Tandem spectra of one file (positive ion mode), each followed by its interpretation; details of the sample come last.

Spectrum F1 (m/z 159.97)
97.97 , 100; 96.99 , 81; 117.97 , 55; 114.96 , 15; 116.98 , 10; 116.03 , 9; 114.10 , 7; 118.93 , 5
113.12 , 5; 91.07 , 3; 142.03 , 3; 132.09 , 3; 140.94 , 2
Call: Likely inorganic or metal-containing ion. Confidence 0.65. Retention time: 0.7 min.

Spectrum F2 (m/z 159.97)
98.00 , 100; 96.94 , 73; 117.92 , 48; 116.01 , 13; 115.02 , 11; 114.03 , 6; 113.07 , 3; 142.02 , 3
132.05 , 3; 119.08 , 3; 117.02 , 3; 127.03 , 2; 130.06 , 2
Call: Likely inorganic or metal-containing ion. Confidence 0.80. Retention time: 0.8 min.

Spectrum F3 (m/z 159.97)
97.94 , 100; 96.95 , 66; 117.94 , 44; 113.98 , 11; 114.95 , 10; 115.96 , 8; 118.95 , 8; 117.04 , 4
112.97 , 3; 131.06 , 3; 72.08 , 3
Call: Likely inorganic or metal-containing ion. Confidence 0.65. Retention time: 0.9 min.

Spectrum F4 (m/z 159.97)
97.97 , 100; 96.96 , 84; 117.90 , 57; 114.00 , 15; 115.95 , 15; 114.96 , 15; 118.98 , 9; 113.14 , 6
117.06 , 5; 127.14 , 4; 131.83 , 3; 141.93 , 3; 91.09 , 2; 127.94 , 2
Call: Likely inorganic or metal-containing ion. Confidence 0.65. Retention time: 0.9 min.

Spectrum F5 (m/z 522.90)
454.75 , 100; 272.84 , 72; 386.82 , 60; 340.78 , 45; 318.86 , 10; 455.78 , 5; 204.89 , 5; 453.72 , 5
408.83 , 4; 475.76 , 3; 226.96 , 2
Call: Likely inorganic or metal-containing ion. Confidence 0.65. Retention time: 1.3 min.

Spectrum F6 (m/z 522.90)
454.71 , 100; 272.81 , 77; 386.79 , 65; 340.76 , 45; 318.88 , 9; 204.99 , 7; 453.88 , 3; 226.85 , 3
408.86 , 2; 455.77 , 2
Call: Likely inorganic or metal-containing ion. Confidence 0.65. Retention time: 1.3 min.

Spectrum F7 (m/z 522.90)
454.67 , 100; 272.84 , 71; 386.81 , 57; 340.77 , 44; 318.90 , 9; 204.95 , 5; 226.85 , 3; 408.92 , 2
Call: Likely inorganic or metal-containing ion. Confidence 0.65. Retention time: 1.3 min.

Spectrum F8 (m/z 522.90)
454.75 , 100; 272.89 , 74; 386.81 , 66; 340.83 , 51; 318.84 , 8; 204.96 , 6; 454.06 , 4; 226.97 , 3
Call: Likely inorganic or metal-containing ion. Confidence 0.65. Retention time: 1.4 min.

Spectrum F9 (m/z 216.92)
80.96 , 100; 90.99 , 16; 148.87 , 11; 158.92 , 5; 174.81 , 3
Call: Likely inorganic or metal-containing ion. Confidence 0.65. Retention time: 1.5 min.

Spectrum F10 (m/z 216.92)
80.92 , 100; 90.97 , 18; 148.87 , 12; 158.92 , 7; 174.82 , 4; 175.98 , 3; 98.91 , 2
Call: Likely inorganic or metal-containing ion. Confidence 0.65. Retention time: 1.6 min.

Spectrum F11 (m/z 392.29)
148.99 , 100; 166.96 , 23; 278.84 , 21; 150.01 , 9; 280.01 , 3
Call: Likely siloxane background ion. This scan alone may not settle the call. Confidence 0.93. Retention time: 2.0 min.

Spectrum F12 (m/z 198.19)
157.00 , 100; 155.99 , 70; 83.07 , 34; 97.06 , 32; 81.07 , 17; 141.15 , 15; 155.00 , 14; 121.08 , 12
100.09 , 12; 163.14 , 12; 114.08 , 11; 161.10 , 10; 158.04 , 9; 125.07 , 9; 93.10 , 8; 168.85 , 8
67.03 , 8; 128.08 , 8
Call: Ion formula probably C12H24NO+. Retention time: 4.1 min.

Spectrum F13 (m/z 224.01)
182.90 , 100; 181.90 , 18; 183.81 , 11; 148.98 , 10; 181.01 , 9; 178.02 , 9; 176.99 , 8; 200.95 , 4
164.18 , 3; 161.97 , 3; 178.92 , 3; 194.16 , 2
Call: Likely inorganic or metal-containing ion. Confidence 0.65. Retention time: 5.6 min.

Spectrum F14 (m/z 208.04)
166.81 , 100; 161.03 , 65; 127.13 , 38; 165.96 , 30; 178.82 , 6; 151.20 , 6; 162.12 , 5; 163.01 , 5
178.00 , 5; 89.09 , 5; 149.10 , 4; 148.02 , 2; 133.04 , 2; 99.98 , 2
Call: Likely inorganic or metal-containing ion. This scan alone may not settle the call. Confidence 0.71. Retention time: 10.4 min.

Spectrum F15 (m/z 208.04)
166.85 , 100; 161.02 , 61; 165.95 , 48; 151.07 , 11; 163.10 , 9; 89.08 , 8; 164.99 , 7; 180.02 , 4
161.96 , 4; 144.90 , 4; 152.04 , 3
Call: Likely inorganic or metal-containing ion. This scan alone may not settle the call. Confidence 0.77. Retention time: 12.7 min.

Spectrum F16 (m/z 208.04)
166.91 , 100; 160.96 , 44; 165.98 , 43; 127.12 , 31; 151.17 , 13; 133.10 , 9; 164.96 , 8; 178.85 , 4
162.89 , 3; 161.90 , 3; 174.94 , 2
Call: Likely inorganic or metal-containing ion. This scan alone may not settle the call. Confidence 0.77. Retention time: 12.8 min.

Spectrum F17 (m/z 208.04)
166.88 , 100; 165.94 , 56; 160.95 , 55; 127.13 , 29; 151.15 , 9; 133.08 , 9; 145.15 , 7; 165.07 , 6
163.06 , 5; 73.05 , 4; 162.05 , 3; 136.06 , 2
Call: Likely inorganic or metal-containing ion. This scan alone may not settle the call. Confidence 0.76. Retention time: 12.8 min.

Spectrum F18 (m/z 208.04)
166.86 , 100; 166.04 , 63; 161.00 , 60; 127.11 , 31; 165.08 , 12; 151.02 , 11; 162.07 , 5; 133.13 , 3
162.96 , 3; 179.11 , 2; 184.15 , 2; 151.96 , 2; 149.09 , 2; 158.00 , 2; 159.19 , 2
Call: Likely inorganic or metal-containing ion. This scan alone may not settle the call. Confidence 0.77. Retention time: 12.9 min.

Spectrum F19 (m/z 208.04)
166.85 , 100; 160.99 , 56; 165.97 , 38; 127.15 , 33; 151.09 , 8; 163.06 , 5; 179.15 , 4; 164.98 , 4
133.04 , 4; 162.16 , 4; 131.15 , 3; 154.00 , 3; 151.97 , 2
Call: Likely inorganic or metal-containing ion. This scan alone may not settle the call. Confidence 0.78. Retention time: 12.9 min.

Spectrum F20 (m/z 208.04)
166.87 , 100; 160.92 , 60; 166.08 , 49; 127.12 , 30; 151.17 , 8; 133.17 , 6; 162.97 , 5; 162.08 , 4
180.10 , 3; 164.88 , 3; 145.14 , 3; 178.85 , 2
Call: Likely inorganic or metal-containing ion. This scan alone may not settle the call. Confidence 0.74. Retention time: 13.0 min.

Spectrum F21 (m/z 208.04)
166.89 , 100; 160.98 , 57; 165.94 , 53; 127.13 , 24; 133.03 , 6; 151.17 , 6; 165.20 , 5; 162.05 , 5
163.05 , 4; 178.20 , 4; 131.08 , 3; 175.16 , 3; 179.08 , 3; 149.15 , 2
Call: Likely inorganic or metal-containing ion. This scan alone may not settle the call. Confidence 0.78. Retention time: 13.0 min.

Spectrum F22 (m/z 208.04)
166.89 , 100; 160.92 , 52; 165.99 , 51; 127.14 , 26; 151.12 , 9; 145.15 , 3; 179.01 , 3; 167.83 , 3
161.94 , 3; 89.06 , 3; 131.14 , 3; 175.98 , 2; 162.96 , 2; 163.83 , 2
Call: Likely inorganic or metal-containing ion. This scan alone may not settle the call. Confidence 0.78. Retention time: 13.0 min.

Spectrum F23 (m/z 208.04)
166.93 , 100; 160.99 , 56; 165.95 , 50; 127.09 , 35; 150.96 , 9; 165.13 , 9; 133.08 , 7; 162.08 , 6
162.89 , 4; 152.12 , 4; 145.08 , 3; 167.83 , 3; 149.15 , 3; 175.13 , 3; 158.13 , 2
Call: Likely inorganic or metal-containing ion. This scan alone may not settle the call. Confidence 0.77. Retention time: 13.1 min.

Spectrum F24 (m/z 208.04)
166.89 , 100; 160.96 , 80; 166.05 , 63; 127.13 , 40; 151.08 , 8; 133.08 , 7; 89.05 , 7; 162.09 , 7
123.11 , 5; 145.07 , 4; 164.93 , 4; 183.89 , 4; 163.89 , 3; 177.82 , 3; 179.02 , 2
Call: Likely inorganic or metal-containing ion. Confidence 0.80. Retention time: 13.1 min.

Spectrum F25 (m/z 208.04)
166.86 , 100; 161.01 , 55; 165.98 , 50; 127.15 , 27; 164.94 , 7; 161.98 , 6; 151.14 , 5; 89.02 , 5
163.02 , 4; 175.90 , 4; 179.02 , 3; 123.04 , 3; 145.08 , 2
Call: Likely inorganic or metal-containing ion. This scan alone may not settle the call. Confidence 0.78. Retention time: 13.1 min.

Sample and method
Sample origin: Thalassiosira pseudonana
MS platform: Thermo Scientific LTQ FT Ultra
Extract: 90:10 water:acetonitrile
Method: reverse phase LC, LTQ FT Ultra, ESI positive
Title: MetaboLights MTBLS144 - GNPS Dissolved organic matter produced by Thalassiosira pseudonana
Tags: Thalassiosira pseudonana
Accession: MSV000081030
